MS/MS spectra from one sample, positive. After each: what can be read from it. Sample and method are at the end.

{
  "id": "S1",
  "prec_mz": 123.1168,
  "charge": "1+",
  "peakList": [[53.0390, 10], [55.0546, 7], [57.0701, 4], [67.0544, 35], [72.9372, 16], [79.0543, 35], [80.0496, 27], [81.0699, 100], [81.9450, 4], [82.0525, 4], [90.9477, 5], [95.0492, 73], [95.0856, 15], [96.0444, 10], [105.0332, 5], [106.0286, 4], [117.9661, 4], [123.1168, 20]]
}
Mass differences fit C2H4 to 95.0856, C3H6 to 81.0699, C4H8 to 67.0544. Assigned ions: 81.0699 C6H9+, 67.0544 C5H7+. Best ion formula, uncertain: C9H15+. Estimated probability 0.52. RT 0.2 min.

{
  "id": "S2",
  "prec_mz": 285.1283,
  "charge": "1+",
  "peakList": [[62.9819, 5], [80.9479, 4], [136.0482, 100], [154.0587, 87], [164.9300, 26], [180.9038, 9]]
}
Main product ions: 154.0587 C4H9N3NaO2+, 136.0482 C4H7N3NaO+. Best ion formula, uncertain: C8H18N6NaO4+. Estimated probability 0.69. RT 0.3 min.

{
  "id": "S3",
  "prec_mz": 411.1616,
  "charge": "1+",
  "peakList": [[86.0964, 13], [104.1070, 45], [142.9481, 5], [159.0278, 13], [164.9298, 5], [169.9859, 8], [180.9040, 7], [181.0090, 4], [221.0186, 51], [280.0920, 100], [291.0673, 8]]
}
By mass alone: 104.1070 C5H14NO+, 86.0964 C5H12N+. Formula: undetermined. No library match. RT 0.3 min.

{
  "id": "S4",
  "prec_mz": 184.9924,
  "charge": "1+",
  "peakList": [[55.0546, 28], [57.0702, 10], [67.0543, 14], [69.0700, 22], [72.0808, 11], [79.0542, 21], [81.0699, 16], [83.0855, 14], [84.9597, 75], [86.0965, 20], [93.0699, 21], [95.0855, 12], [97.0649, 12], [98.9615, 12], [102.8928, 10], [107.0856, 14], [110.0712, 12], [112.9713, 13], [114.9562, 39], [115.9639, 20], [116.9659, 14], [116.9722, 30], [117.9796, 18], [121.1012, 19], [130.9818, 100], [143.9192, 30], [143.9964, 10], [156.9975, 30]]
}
Mass differences fit CO to 156.9975. Formula: undetermined. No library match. RT 0.6 min.

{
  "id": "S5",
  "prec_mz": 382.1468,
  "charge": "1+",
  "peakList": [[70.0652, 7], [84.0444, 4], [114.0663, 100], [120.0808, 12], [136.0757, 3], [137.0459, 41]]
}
By mass alone: 137.0459 C5H5N4O+, 120.0808 C8H10N+, 114.0663 C4H8N3O+, 70.0652 C4H8N+. Ranked ion formulas (unconfirmed): C14H20N7O6+ (96% of fragment height). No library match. RT 0.7 min.

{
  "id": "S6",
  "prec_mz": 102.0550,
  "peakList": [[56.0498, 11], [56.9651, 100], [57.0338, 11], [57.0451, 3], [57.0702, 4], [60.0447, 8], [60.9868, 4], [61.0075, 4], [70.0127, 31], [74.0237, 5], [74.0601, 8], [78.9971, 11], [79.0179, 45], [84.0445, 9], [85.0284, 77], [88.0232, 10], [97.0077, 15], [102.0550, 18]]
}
Mass differences fit NH3 to 85.0284, CH3NO to 57.0338, CH2O2 to 56.0498. Fragments: 85.0284 C4H5O2+, 84.0445 C4H6NO+, 74.0601 C3H8NO+, 60.0447 C2H6NO+, 57.0338 C3H5O+, 56.0498 C3H6N+. Best ion formula, uncertain: C4H8NO2+. Some main peaks are unassigned, so the spectrum may be mixed. RT 1.4 min.

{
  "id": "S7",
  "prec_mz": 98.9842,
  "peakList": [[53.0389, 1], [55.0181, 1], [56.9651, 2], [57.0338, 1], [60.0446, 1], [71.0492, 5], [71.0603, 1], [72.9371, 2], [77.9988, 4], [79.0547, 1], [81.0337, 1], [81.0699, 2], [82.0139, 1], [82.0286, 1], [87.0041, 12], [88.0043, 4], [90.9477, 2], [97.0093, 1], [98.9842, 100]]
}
Formula: undetermined. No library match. RT 1.4 min.

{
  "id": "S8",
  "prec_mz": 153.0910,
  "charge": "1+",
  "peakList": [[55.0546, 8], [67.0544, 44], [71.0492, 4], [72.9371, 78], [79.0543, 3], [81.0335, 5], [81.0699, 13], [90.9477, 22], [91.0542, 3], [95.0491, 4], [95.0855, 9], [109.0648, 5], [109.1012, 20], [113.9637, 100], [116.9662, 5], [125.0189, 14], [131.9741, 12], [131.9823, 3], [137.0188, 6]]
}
Mass differences fit CO2 to 109.1012. Assigned ions: 109.1012 C8H13+, 67.0544 C5H7+. Best ion formula, uncertain: C9H13O2+. Some main peaks are unassigned, so the spectrum may be mixed. RT 1.6 min.

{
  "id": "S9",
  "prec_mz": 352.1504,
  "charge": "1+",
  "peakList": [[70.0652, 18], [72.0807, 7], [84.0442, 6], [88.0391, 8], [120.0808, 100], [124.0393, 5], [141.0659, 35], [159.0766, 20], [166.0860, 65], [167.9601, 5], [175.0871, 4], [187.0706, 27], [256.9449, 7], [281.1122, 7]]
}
Peaks explained: 187.0706 C7H11N2O4+, 166.0860 C9H12NO2+, 141.0659 C6H9N2O2+, 120.0808 C8H10N+. [M+H]+ of C16H21N3O6; a weak lead is Gly-Glu-Phe, NCC(=O)NC(CCC(=O)O)C(=O)NC(Cc1ccccc1)C(=O)O or something close to it. Estimated probability 0.65. RT 1.7 min.
Candidates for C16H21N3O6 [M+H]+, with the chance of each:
  0.65 Gly-Glu-Phe, NCC(=O)NC(CCC(=O)O)C(=O)NC(Cc1ccccc1)C(=O)O
  0.04 Glu-Gly-Phe, NC(CCC(=O)O)C(=O)NCC(=O)NC(Cc1ccccc1)C(=O)O
  0.31 none of these

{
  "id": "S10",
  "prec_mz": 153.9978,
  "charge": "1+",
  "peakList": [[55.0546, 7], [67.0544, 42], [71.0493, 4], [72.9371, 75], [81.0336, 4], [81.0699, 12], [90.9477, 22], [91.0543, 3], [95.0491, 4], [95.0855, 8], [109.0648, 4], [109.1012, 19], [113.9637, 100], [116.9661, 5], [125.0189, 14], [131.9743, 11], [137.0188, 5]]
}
Formula: undetermined. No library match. RT 1.8 min.

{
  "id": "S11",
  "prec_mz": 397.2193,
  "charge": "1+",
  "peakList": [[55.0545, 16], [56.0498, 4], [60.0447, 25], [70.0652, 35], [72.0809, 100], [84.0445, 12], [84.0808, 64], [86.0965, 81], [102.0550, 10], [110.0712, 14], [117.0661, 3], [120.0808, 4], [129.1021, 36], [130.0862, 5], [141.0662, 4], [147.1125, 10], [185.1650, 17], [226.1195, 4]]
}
By mass alone: 129.1021 C6H13N2O+, 86.0965 C5H12N+, 84.0808 C5H10N+, 72.0809 C4H10N+, 70.0652 C4H8N+. Ranked ion formulas (unconfirmed): C17H29N6O5+ (98% of fragment height). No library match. RT 2.0 min.

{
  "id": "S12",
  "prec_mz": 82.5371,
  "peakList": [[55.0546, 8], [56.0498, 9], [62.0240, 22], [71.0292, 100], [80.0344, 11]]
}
Formula: undetermined. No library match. RT 2.0 min.

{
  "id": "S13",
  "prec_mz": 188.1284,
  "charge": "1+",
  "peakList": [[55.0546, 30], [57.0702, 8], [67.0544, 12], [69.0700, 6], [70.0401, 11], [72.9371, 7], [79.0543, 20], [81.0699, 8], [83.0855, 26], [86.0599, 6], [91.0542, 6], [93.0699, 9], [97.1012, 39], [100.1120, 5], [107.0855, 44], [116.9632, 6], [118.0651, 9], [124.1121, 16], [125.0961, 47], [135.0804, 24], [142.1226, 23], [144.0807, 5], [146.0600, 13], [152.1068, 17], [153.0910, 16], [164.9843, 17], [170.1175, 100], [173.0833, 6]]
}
Mass differences fit H2O to 170.1175, 2 H2O to 152.1068, CH2O2 to 142.1226, CH2O2 + H2O to 124.1121. [M+H]+ of C9H17NO3; best candidate, uncertain: 9-amino-9-oxononanoic acid, NC(=O)CCCCCCCC(=O)O. Likely class: Fatty Acyls. Estimated probability 0.50. RT 2.3 min.
Candidates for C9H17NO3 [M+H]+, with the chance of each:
  0.50 9-amino-9-oxononanoic acid, NC(=O)CCCCCCCC(=O)O
  0.07 8-amino-7-oxononanoic acid, CC(N)C(=O)CCCCCC(=O)O
  0.05 8-amino-2-methyl-8-oxooctanoic acid, CC(CCCCCC(N)=O)C(=O)O
  0.38 none of these

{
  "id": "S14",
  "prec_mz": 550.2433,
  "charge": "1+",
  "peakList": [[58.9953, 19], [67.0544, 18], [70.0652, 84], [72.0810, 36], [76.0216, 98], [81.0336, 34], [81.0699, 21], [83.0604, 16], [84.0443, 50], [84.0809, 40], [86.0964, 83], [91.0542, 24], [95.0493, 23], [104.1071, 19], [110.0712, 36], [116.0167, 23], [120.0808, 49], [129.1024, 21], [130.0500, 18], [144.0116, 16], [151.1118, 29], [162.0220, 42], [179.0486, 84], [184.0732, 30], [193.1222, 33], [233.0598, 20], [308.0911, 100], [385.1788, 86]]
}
By mass alone: 120.0808 C8H10N+, 86.0964 C5H12N+, 84.0809 C5H10N+, 84.0443 C4H6NO+, 70.0652 C4H8N+. Formula: undetermined. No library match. RT 2.4 min.

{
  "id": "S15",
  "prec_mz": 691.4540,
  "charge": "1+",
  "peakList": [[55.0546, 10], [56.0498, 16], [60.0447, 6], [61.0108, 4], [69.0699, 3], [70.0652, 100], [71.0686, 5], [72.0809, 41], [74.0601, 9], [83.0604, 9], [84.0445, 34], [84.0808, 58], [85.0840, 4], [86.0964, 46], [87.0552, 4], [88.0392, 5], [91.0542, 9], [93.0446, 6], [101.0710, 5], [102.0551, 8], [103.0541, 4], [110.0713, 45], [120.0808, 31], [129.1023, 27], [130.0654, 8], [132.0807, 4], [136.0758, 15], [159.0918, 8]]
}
By mass alone: 110.0713 C5H8N3+, 86.0964 C5H12N+, 84.0808 C5H10N+, 72.0809 C4H10N+, 70.0652 C4H8N+. Ranked ion formulas (unconfirmed): C39H59N6O5+ (97% of fragment height). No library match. RT 2.4 min.

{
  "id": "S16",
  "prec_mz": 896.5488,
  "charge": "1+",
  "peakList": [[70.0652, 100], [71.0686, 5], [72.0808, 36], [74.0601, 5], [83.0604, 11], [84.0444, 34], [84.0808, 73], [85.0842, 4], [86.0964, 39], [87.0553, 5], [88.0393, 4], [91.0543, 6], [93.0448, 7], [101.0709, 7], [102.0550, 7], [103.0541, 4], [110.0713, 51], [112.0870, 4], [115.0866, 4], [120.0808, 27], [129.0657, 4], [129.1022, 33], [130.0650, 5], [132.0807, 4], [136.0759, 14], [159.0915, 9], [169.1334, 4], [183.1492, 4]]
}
By mass alone: 110.0713 C5H8N3+, 86.0964 C5H12N+, 84.0808 C5H10N+, 72.0808 C4H10N+, 70.0652 C4H8N+. Formula: undetermined. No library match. RT 2.4 min.

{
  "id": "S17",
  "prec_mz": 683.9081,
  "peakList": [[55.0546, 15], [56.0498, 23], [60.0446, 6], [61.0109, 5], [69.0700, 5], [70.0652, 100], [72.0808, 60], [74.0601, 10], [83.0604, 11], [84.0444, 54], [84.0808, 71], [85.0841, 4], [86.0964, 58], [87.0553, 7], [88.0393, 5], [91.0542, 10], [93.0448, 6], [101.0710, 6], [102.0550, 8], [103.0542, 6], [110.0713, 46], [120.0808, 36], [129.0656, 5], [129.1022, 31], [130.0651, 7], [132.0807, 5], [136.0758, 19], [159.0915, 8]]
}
By mass alone: 86.0964 C5H12N+, 84.0808 C5H10N+, 84.0444 C4H6NO+, 72.0808 C4H10N+, 70.0652 C4H8N+. Formula: undetermined. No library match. RT 2.4 min.

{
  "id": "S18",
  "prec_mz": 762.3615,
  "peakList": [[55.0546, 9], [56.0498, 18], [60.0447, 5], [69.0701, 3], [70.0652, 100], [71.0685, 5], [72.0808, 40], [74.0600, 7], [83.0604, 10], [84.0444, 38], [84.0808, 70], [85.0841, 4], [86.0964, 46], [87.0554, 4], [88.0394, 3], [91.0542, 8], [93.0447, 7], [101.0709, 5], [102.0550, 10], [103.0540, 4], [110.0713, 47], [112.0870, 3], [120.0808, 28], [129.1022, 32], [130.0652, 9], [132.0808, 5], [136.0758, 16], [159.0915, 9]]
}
By mass alone: 110.0713 C5H8N3+, 86.0964 C5H12N+, 84.0808 C5H10N+, 72.0808 C4H10N+, 70.0652 C4H8N+. Formula: undetermined. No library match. RT 2.4 min.

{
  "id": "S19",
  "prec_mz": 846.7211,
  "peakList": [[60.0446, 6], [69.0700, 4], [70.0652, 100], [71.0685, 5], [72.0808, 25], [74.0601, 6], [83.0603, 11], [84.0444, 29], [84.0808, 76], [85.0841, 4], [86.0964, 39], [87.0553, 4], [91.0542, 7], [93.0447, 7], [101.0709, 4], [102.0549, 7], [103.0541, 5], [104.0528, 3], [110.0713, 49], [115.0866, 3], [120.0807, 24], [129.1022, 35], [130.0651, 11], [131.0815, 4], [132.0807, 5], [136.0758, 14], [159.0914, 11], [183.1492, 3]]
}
By mass alone: 129.1022 C6H13N2O+, 110.0713 C5H8N3+, 86.0964 C5H12N+, 84.0808 C5H10N+, 70.0652 C4H8N+. Formula: undetermined. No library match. RT 2.4 min.

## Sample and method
Organism or sample type: Mus musculus
Acquired on: Q Exactive
Preparation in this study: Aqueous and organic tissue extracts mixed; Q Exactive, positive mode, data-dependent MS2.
Material: oesophagus tissue
Method: Q Exactive, positive mode, ddMS2
Extract: aqueous and organic extracts mixed
Data set: Mice GIMap Oesophagus Positive
